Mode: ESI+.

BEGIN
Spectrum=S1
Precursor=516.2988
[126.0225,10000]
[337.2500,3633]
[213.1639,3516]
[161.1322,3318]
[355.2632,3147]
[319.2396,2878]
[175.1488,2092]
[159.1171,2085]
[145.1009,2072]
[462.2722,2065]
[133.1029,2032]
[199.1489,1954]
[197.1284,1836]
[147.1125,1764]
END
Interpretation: Tentatively Taurocholic acid, CC(CCC(=O)NCCS(=O)(=O)O)C1CCC2C3C(O)CC4CC(O)CCC4(C)C3CC(O)C12C or a related isomer (C26H45NO7S, [M+H]+). Class: Steroids and steroid derivatives. (p = 0.56). Retention time: 4.2 min.
Peaks:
- m/z 126.0225 C2H8NO3S+
- m/z 145.1009 C11H13+
- m/z 159.1171 C12H15+
- m/z 161.1322 C12H17+
- m/z 175.1488 C13H19+
- m/z 199.1489 C15H19+
- m/z 213.1639 C16H21+
- m/z 319.2396 C24H31+
- m/z 337.2500 C24H33O+
- m/z 355.2632 C24H35O2+

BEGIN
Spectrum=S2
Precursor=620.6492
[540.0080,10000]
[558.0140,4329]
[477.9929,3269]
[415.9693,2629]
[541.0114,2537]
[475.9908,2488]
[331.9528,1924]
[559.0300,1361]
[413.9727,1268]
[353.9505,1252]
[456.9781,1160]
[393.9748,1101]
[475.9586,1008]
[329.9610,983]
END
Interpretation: Reads as inorganic or metal-containing ion. This scan alone may not settle the call. (p = 0.78). Retention time: 9.6 min.

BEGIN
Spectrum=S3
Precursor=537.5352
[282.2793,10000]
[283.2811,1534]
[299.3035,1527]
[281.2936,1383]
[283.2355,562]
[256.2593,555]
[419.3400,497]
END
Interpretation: Tentatively N-[2-(hexadecanoylamino)ethyl]hexadecanamide, CCCCCCCCCCCCCCCC(=O)NCCNC(=O)CCCCCCCCCCCCCCC or a related isomer (C34H68N2O2, [M+H]+). (p = 0.68). Retention time: 9.8 min.
Peaks:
- m/z 281.2936 C18H37N2+
- m/z 282.2793 C18H36NO+
- m/z 299.3035 C18H39N2O+
Structure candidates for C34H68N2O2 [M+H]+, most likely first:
- N-[2-(hexadecanoylamino)ethyl]hexadecanamide, CCCCCCCCCCCCCCCC(=O)NCCNC(=O)CCCCCCCCCCCCCCC: 0.68
- something else: 0.32

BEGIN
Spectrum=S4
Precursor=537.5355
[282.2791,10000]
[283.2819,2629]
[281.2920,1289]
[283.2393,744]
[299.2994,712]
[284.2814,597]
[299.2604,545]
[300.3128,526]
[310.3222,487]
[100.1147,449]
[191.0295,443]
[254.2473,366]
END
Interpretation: Tentatively N-[2-(hexadecanoylamino)ethyl]hexadecanamide, CCCCCCCCCCCCCCCC(=O)NCCNC(=O)CCCCCCCCCCCCCCC or a related isomer (C34H68N2O2, [M+H]+). Class: Fatty Acyls. (p = 0.66). Retention time: 9.8 min.
Peaks:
- m/z 282.2791 C18H36NO+
- m/z 283.2393 C16H31N2O2+
Structure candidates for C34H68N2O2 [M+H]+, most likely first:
- N-[2-(hexadecanoylamino)ethyl]hexadecanamide, CCCCCCCCCCCCCCCC(=O)NCCNC(=O)CCCCCCCCCCCCCCC: 0.66
- something else: 0.34

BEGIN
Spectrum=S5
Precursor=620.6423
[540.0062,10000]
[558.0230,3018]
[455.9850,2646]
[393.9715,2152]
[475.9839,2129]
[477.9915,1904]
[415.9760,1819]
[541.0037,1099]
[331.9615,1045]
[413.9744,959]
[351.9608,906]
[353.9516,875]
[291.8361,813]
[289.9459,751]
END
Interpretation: Reads as inorganic or metal-containing ion. (p = 0.80). Retention time: 9.9 min.

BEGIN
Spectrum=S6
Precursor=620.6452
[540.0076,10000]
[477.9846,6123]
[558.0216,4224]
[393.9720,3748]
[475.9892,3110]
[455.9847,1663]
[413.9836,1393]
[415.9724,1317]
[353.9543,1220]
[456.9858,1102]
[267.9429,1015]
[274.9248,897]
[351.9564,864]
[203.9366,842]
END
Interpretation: Reads as inorganic or metal-containing ion. (p = 0.80). Retention time: 9.9 min.

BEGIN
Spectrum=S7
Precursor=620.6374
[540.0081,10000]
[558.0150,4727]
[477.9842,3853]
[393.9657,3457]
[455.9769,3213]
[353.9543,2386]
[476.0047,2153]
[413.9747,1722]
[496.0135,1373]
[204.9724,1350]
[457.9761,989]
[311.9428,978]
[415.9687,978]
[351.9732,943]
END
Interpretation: Reads as inorganic or metal-containing ion. (p = 0.65). Retention time: 10.2 min.

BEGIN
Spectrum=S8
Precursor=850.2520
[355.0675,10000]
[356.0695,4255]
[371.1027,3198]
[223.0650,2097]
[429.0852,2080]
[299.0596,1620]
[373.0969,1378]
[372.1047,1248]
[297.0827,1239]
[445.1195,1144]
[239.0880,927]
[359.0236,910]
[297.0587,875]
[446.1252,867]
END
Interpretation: Reads as siloxane background ion. (p = 0.95). Retention time: 10.8 min.

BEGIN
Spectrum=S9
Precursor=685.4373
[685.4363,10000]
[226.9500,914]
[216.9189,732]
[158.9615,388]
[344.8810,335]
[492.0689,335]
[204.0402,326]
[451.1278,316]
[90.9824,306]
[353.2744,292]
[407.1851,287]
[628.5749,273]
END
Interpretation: The ion is C42H63NaO4P+. This ion alone may not settle the call. Retention time: 11.7 min.

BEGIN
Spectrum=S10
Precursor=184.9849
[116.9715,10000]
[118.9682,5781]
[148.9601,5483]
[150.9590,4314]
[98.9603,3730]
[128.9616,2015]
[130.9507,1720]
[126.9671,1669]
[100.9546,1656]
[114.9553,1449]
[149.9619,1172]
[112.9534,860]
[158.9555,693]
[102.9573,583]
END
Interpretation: Reads as inorganic or metal-containing ion. (p = 0.80). Retention time: 13.6 min.

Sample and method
MS platform: maXis
Study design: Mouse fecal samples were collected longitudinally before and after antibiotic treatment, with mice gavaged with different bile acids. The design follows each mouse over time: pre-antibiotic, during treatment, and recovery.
Run type: blank
Method: maXis qTOF, LC-MS/MS
Study: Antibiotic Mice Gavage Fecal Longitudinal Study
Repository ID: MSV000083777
